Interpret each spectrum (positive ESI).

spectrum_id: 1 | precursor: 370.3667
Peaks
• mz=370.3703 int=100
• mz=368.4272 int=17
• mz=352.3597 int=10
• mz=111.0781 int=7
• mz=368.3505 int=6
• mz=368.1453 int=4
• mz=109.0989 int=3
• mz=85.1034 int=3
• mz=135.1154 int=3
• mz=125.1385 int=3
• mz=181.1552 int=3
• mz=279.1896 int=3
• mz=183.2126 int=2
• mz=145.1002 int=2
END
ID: Fragments with one fitting formula: 145.1002 C11H13+. Formula: undetermined. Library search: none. Elutes at 8.7 min.

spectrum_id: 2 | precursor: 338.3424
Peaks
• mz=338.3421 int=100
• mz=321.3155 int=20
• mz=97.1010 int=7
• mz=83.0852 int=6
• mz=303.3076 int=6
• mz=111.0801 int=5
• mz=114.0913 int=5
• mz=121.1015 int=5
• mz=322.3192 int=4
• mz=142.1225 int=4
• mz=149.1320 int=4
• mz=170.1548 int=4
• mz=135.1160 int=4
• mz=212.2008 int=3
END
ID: Tentatively the lipid FA 22:1 amide (C22H43NO, [M+H]+). Elutes at 8.4 min.
Fragment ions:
83.0852 C6H11+
97.1010 C7H13+
111.0801 C7H11O+
114.0913 C6H12NO+
121.1015 C9H13+
135.1160 C10H15+
142.1225 C8H16NO+ (C14H28 lost)
149.1320 C11H17+ (C11H27NO lost)
212.2008 C13H26NO+ (C9H18 lost)
321.3155 C22H41O+ (NH3 lost)
338.3421 C22H44NO+ (precursor)

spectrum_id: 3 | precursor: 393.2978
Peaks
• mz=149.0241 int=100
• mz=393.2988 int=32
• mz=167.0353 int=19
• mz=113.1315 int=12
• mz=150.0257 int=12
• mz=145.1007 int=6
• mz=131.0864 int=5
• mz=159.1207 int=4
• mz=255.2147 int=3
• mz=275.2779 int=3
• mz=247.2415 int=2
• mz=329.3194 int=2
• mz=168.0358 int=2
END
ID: Best ion formula, uncertain: C24H41O4+. A better scan would help confirm this. Elutes at 8.3 min.

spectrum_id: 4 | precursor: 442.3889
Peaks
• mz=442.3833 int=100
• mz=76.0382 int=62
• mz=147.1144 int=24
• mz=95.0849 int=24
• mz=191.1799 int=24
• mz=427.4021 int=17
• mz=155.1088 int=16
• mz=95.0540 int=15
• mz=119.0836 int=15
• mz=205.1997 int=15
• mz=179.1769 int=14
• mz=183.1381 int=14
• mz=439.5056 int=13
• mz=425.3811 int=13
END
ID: Fragments with one fitting formula: 95.0849 C7H11+. Formula: undetermined. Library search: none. Elutes at 8.6 min.

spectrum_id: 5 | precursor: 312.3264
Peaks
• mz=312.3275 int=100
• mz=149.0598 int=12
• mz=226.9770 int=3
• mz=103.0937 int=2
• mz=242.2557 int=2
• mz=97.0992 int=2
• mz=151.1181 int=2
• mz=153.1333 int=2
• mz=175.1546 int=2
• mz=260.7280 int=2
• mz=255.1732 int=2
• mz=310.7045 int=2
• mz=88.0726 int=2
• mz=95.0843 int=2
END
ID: Best ion formula, uncertain: C20H42NO+. A better scan would help confirm this. Elutes at 8.3 min.

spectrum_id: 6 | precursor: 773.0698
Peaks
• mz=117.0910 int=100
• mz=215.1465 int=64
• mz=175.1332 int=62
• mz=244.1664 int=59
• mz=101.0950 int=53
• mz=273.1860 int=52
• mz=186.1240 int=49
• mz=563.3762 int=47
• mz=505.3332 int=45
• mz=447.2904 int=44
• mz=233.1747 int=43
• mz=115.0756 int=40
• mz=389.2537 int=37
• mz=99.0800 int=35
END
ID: Fragments with one fitting formula: 117.0910 C6H13O2+, 115.0756 C6H11O2+. Formula: undetermined. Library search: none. Elutes at 8.6 min.

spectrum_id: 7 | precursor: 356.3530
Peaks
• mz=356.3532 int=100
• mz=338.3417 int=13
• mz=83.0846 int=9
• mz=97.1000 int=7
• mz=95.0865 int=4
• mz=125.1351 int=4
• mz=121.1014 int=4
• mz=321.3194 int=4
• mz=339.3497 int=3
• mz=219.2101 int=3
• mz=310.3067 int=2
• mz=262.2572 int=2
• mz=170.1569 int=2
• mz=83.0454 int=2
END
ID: Ion formula C22H46NO2+; adduct and structure open. Elutes at 8.4 min.

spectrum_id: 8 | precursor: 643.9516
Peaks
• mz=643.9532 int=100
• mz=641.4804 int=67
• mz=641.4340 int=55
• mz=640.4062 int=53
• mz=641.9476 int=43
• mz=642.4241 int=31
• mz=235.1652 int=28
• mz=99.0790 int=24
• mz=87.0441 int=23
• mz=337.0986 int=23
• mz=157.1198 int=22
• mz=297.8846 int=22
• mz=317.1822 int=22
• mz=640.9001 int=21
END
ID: Fragments with one fitting formula: 87.0441 C4H7O2+. Formula: undetermined. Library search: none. Elutes at 8.7 min.

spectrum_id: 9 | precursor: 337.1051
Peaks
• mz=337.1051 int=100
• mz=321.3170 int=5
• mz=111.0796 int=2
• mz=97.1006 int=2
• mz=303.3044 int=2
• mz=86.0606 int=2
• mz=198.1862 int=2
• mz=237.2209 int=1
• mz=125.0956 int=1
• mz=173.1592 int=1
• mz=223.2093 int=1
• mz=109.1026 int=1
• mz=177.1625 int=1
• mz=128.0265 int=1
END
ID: Fragments with one fitting formula: 97.1006 C7H13+, 86.0606 C4H8NO+. Formula: undetermined. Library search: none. Elutes at 8.4 min.

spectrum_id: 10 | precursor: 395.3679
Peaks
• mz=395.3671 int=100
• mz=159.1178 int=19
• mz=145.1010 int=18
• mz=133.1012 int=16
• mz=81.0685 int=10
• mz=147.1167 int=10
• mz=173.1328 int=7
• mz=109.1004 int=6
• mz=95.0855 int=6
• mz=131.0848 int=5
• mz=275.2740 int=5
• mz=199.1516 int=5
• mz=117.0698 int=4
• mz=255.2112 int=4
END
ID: Best ion formula, uncertain: C29H47+. Class: Steroids and steroid derivatives. Elutes at 8.3 min.
Fragment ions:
95.0855 C7H11+
109.1004 C8H13+
117.0698 C9H9+
131.0848 C10H11+
133.1012 C10H13+
145.1010 C11H13+
147.1167 C11H15+
173.1328 C13H17+
255.2112 C19H27+ (C10H20 lost)
275.2740 C20H35+ (C9H12 lost)
395.3671 C29H47+ (precursor)
Candidates, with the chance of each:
Ikshusterol, CCC(CCC(C)C1CCC2C3C(O)C=C4CC(O)CCC4(C)C3CCC12C)C(C)C as [M+H-2H2O]+ (19%)
Stigmast-4-ene-3,6-diol, CCC(CCC(C)C1CCC2C3CC(O)C4=CC(O)CCC4(C)C3CCC12C)C(C)C as [M+H-2H2O]+ (4%)
CCC(CCC(C)C1CCC2C3C=CC4=CC=CCC4(C)C3CCC12C)C(C)C as [M+H]+ (4%)
none of these (73%)

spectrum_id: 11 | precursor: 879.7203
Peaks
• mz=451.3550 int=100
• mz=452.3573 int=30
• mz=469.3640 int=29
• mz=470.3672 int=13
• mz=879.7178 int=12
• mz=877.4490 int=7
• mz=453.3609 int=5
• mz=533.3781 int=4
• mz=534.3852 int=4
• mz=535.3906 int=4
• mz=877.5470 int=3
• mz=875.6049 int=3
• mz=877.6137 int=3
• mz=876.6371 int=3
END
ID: Best ion formula, uncertain: C58H96NaO4+. Class: Steroids and steroid derivatives. Elutes at 8.5 min.
Fragment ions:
469.3640 C29H50NaO3+
879.7178 C58H96NaO4+ (precursor)

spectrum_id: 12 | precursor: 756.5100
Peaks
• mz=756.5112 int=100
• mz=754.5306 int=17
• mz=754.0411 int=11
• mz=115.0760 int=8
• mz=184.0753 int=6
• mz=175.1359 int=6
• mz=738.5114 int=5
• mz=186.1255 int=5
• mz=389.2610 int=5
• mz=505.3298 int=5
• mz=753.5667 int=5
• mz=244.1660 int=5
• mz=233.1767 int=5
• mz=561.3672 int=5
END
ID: Fragments with one fitting formula: 115.0760 C6H11O2+. Formula: undetermined. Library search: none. Elutes at 8.5 min.

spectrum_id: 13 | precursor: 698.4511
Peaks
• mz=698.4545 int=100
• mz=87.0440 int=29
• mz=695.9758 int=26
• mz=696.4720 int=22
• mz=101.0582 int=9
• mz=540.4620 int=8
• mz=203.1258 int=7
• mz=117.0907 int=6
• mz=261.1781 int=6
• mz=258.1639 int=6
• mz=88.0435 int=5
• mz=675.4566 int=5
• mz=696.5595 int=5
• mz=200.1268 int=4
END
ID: Fragments with one fitting formula: 87.0440 C4H7O2+. Formula: undetermined. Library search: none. Elutes at 8.5 min.

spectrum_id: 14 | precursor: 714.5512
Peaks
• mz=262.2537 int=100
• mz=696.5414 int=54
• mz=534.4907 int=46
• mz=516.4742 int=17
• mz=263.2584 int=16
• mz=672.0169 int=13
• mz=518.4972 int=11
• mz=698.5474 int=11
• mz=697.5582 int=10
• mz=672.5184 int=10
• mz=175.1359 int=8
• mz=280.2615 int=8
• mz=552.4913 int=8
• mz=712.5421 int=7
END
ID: Probably HexCer 34:2;O3, C40H75NO9, as [M+H]+. Elutes at 8.5 min.
Fragment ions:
262.2537 C18H32N+
280.2615 C18H34NO+
696.5414 C40H74NO8+ (H2O lost)

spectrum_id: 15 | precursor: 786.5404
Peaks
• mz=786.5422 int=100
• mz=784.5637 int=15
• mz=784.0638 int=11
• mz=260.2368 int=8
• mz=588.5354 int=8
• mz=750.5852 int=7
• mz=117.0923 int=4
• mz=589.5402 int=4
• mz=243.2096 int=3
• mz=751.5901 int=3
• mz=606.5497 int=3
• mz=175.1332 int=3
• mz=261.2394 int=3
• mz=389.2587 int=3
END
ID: Best ion formula, uncertain: C46H77NO7P+. A better scan would help confirm this. Elutes at 8.6 min.

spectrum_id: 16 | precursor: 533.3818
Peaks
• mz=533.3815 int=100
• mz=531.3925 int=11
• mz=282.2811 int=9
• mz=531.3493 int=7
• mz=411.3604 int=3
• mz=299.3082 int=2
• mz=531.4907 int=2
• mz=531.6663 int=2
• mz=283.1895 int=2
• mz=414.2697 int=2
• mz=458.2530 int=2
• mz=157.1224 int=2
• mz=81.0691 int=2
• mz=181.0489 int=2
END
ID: Fragments with one fitting formula: 157.1224 C9H17O2+, 81.0691 C6H9+. Formula: undetermined. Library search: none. Elutes at 8.5 min.

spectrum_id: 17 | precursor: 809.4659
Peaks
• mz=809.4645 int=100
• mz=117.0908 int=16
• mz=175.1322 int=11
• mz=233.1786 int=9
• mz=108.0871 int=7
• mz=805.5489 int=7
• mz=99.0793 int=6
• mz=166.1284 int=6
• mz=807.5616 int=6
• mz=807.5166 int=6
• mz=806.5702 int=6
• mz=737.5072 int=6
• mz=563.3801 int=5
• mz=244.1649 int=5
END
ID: Best ion formula, uncertain: C43H69O14+. A better scan would help confirm this. Elutes at 8.7 min.

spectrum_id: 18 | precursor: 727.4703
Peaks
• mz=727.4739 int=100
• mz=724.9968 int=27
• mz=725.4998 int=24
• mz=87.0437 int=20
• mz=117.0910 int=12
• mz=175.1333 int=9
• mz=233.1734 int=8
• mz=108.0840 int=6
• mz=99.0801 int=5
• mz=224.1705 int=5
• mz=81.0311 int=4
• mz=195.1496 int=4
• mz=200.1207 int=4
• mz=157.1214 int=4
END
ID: Fragments with one fitting formula: 117.0910 C6H13O2+, 87.0437 C4H7O2+. Formula: undetermined. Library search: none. Elutes at 8.6 min.

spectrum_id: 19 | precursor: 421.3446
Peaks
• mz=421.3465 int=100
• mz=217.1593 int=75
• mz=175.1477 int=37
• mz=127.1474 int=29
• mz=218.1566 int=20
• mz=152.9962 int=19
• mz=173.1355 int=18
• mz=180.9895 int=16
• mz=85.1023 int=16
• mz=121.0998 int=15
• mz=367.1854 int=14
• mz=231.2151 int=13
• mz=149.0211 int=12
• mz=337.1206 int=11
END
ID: Best ion formula, uncertain: C30H45O+. A better scan would help confirm this. Elutes at 8.7 min.

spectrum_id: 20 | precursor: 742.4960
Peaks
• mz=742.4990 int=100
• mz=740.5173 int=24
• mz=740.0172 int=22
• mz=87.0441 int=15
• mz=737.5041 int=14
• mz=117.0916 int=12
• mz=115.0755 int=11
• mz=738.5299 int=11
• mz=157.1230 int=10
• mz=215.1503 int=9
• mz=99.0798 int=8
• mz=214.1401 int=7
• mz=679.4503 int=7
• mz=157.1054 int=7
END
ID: Fragments with one fitting formula: 157.1230 C9H17O2+, 117.0916 C6H13O2+, 115.0755 C6H11O2+, 87.0441 C4H7O2+. Formula: undetermined. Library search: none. Elutes at 8.5 min.

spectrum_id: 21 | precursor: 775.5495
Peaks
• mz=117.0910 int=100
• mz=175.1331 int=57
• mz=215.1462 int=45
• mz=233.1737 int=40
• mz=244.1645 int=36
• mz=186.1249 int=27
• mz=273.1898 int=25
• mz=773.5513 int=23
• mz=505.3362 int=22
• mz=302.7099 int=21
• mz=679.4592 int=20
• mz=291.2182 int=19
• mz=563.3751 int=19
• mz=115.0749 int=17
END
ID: Fragments with one fitting formula: 117.0910 C6H13O2+. Formula: undetermined. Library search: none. Elutes at 8.5 min.

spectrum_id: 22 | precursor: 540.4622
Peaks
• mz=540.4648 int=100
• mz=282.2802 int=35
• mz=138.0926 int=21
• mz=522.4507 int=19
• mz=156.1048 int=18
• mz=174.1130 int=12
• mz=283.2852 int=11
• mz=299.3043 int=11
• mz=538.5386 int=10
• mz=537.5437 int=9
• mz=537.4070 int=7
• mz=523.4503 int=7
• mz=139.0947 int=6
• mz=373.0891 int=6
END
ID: Probably Cer 32:2;O4, C32H61NO5, as [M+H]+. Elutes at 8.5 min.

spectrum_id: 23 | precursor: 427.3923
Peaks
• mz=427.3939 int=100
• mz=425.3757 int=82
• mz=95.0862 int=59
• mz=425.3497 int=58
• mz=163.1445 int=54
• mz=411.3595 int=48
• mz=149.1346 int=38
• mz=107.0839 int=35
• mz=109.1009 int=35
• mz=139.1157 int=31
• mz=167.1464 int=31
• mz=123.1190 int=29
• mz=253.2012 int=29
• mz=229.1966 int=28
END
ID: Best ion formula, uncertain: C30H51O+. Elutes at 8.7 min.

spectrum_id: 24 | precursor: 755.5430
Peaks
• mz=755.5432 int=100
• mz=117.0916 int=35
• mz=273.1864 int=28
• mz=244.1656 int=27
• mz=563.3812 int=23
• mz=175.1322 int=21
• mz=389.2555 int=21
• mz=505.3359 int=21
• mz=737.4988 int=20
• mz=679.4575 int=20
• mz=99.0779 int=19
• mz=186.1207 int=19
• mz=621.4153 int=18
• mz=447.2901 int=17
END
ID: Fragments with one fitting formula: 117.0916 C6H13O2+. Formula: undetermined. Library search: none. Elutes at 8.4 min.

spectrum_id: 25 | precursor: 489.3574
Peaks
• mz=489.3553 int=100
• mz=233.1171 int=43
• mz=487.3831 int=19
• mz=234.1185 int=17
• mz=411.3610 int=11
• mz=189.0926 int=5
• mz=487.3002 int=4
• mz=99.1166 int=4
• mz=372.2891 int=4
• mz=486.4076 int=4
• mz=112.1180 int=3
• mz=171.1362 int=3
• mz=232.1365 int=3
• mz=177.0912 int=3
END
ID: Best ion formula, uncertain: C30H49O5+. Elutes at 8.3 min.
Fragment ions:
99.1166 C7H15+
177.0912 C11H13O2+
233.1171 C14H17O3+
411.3610 C29H47O+ (CH2O4 lost)
489.3553 C30H49O5+ (precursor)

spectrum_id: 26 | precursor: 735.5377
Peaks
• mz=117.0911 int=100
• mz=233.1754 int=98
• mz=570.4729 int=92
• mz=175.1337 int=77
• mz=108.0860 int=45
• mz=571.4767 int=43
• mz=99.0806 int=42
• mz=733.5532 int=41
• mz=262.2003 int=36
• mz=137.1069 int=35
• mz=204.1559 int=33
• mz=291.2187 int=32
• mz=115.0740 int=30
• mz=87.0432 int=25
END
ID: Fragments with one fitting formula: 137.1069 C8H13N2+, 117.0911 C6H13O2+, 99.0806 C6H11O+, 87.0432 C4H7O2+. Formula: undetermined. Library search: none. Elutes at 8.4 min.

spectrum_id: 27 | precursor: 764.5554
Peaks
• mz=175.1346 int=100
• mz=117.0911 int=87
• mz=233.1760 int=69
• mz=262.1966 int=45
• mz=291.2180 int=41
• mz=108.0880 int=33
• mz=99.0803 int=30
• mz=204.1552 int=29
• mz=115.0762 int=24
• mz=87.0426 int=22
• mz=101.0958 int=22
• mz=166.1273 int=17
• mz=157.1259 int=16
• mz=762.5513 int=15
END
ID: Tentatively the lipid PC 36:4 (C44H80NO8P, [M+H-H2O]+). A better scan would help confirm this. Elutes at 8.6 min.
Fragment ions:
99.0803 C6H11O+
101.0958 C6H13O+
117.0911 C6H13O2+
175.1346 C12H17N+•
233.1760 C15H23NO+•
291.2180 C18H29NO2+•

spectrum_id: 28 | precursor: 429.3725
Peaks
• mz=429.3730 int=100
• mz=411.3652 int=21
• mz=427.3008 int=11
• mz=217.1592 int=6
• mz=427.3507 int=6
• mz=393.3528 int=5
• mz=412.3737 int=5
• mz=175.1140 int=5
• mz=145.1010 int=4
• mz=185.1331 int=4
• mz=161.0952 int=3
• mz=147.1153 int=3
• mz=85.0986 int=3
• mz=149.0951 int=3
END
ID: Best ion formula, uncertain: C29H49O2+. Elutes at 8.5 min.

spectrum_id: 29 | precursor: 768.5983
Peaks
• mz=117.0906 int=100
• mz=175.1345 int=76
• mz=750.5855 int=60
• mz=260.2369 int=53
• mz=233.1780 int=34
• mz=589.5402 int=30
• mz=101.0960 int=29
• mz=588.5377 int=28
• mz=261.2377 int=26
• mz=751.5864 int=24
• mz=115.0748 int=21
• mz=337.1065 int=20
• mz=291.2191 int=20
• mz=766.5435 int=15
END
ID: Tentatively the lipid HexCer 38:3;O3 (C44H81NO9, [M+H]+). Elutes at 8.6 min.
Fragment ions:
101.0960 C6H13O+
115.0748 C6H11O2+
117.0906 C6H13O2+
175.1345 C12H17N+•
233.1780 C15H23NO+•
260.2369 C18H30N+
291.2191 C18H29NO2+•
589.5402 C35H73O6+ (C9H9NO3 lost)
750.5855 C44H80NO8+ (H2O lost)

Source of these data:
Organism or sample type: Homo sapiens
Acquired on: maXis
Material: feces
Dataset: Danone fermentation study
Tags: fecal, fermentation, fermented foods
